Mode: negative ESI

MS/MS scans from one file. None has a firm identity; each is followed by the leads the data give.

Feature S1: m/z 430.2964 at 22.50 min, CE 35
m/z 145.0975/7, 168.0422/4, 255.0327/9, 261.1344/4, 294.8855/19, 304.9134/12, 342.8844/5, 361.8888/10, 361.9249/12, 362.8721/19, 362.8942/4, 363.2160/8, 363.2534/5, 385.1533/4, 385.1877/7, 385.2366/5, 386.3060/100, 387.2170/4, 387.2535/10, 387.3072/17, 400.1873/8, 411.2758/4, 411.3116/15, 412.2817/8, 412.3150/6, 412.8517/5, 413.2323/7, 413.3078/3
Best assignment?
Ion formula probably C26H40NO4-. Some main peaks are unassigned, so the spectrum may be mixed.

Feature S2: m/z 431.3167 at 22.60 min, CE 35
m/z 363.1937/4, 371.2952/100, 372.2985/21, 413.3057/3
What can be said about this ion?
Ion formula probably C27H43O4-.
Assigned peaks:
- m/z 371.2952 C25H39O2- loss of C2H4O2

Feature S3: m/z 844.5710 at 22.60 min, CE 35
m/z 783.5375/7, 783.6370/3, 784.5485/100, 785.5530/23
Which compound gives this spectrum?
Ion formula probably C45H83NO11P-.
Assigned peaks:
- m/z 784.5485 C43H79NO9P- loss of C2H4O2
